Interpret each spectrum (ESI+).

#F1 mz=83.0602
* m/z 42.0338 intensity 100 id C2H4N+ loss of C2H3N
* m/z 60.3379 intensity 4
* m/z 83.0604 intensity 36 id precursor
Interpretation: Ion formula C4H7N2+; adduct and structure open. A better scan would help confirm this. The spectrum may be mixed. Retention 8.4 min. Energy setting: 50.

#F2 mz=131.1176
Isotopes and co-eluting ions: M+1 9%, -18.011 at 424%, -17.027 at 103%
* m/z 40.4759 intensity 11
* m/z 88.0755 intensity 20 id C4H10NO+ loss of C2H5N
* m/z 131.1177 intensity 100 id precursor
Interpretation: Ion C6H15N2O+, likely [M+H]+ of C6H14N2O; structure open. A better scan would help confirm this. Retention 8.4 min. Energy setting: 50.

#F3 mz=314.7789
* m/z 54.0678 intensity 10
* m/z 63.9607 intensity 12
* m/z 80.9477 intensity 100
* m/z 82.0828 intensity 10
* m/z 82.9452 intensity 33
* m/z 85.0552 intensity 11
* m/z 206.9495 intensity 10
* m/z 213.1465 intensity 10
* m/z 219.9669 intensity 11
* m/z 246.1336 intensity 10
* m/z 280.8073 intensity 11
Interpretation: Likely inorganic or metal-containing ion. Retention 8.4 min. Energy setting: 50.

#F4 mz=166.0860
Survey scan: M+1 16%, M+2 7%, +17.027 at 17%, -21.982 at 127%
* m/z 97.4281 intensity 26
* m/z 120.0810 intensity 100 id C8H10N+ loss of CH2O2
* m/z 120.9424 intensity 23
Interpretation: Ion C9H12NO2+, likely [M+H]+ of C9H11NO2; structure open. A better scan would help confirm this. Retention 8.4 min. Energy setting: 50.
Chance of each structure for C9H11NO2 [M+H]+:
Phenylalanine, NC(Cc1ccccc1)C(=O)O 0.13
other 0.87

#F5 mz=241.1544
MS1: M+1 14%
* m/z 58.0651 intensity 26 id C3H8N+ loss of C9H13NO3
* m/z 196.0978 intensity 12
* m/z 241.1542 intensity 100 id precursor
Interpretation: Ion formula C12H21N2O3+; adduct and structure open. A better scan would help confirm this. Retention 8.4 min. Energy setting: 50.

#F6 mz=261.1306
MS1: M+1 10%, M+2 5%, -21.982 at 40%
* m/z 54.9766 intensity 27
* m/z 85.0286 intensity 100 id C4H5O2+ loss of C6H17NaO4
* m/z 126.1202 intensity 29
* m/z 166.0489 intensity 33
Interpretation: Ion formula probably C10H22NaO6+. Another ion of the same compound would help confirm this. Retention 8.4 min. Energy setting: 50.

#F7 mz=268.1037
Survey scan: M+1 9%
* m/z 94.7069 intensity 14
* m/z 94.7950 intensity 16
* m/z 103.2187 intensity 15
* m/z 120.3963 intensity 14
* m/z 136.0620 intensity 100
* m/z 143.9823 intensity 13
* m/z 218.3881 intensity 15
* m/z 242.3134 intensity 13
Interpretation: Ion formula C10H14N5O4+; adduct and structure open. A better scan would help confirm this. Much of the strong signal is not assigned to this ion. Retention 8.4 min. Energy setting: 50.

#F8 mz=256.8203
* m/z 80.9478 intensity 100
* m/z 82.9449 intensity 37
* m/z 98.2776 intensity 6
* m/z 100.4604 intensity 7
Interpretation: Likely inorganic or metal-containing ion. A better scan would help confirm this. Retention 8.4 min. Energy setting: 50.

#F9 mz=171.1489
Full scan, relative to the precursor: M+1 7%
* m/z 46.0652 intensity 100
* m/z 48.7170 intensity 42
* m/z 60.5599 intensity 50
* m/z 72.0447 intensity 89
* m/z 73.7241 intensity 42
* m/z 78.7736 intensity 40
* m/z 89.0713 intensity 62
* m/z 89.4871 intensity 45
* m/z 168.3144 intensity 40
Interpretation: 3-Cyclohexyl-1,1-dimethylurea, CN(C)C(=O)NC1CCCCC1; C9H18N2O, [M+H]+. No standard was run. Much of the strong signal is not assigned to this ion. Retention 8.4 min. Energy setting: 50.

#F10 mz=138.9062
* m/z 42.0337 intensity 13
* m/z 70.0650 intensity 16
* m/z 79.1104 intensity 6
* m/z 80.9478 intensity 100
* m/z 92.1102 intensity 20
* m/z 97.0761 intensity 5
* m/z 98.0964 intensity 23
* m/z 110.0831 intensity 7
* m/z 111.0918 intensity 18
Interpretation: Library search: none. No formula scored well. The spectrum may be mixed. Retention 8.4 min. Energy setting: 50.

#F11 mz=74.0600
* m/z 46.0651 intensity 100 id C2H8N+ loss of CO
* m/z 56.0494 intensity 5 id C3H6N+ loss of H2O
* m/z 74.0601 intensity 10 id precursor
Interpretation: [M+H]+ of C3H7NO; best candidate, uncertain: Dimethylformamide, CN(C)C=O. The spectrum may be mixed. Retention 8.4 min. Energy setting: 50.
Chance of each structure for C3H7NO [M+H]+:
Dimethylformamide, CN(C)C=O 0.53
N-Methylacetamide, CNC(C)=O 0.13
Aminoacetone, CC(=O)CN 0.04
Propanamide, CCC(N)=O 0.03
other 0.27

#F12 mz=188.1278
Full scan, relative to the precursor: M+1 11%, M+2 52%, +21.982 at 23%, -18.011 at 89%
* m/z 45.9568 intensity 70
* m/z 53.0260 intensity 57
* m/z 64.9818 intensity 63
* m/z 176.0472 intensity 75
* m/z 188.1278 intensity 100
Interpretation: Ion formula probably C9H18NO3+. Much of the strong signal is not assigned to this ion. Retention 8.4 min. Energy setting: 50.

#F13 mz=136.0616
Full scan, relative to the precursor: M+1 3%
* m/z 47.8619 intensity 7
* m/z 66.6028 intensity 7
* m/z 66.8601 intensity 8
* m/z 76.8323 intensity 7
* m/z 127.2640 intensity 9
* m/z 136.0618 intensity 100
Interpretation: Ion formula C5H6N5+; adduct and structure open. A better scan would help confirm this. Retention 8.4 min. Energy setting: 50.

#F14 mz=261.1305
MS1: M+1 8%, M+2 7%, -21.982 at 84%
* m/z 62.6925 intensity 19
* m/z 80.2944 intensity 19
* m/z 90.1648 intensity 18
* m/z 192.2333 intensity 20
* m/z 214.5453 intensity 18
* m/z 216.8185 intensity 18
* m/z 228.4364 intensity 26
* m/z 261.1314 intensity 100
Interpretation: Ion formula probably C10H22NaO6+. Another ion of the same compound would help confirm this. Much of the strong signal is not assigned to this ion. Retention 8.4 min. Energy setting: 50.

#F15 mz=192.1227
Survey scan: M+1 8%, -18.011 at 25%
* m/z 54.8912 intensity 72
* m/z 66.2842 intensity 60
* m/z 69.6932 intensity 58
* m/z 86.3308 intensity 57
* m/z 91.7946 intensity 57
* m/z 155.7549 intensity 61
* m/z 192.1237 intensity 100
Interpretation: Ion formula C8H18NO4+; adduct and structure open. A better scan would help confirm this. Much of the strong signal is not assigned to this ion. Retention 8.4 min. Energy setting: 50.

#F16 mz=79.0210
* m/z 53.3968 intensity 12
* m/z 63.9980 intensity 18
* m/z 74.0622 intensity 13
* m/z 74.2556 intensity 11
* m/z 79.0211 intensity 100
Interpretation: Ion formula C2H7OS+; adduct and structure open. Retention 8.4 min. Energy setting: 50.

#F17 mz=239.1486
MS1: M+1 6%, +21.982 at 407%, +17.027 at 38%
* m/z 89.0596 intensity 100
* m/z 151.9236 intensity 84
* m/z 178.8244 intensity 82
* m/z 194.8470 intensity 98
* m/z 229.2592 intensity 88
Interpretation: Ion formula probably C10H23O6+. Much of the strong signal is not assigned to this ion. Retention 8.4 min. Energy setting: 50.

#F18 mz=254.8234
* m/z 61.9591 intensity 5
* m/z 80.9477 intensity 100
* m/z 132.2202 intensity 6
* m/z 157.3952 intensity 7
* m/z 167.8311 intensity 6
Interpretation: Probably not a sample metabolite as such: salt cluster ion, Cl4Na5+. A better scan would help confirm this. Retention 8.4 min. Energy setting: 50.

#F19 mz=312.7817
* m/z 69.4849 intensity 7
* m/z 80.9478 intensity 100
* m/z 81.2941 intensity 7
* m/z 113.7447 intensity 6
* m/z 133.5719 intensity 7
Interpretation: Likely inorganic or metal-containing ion. A better scan would help confirm this. Retention 8.4 min. Energy setting: 50.

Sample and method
Source: Homo sapiens (uninfected)
Instrument: Thermo Orbitrap Exploris 240
Sample: health: uninfected; time: 12 h; material: red blood cells; dose: 41 µM; chromatography: HILIC; Atlantis Premier BEH Z-HILIC (100 x 2.1mm, 1.7um)
Title: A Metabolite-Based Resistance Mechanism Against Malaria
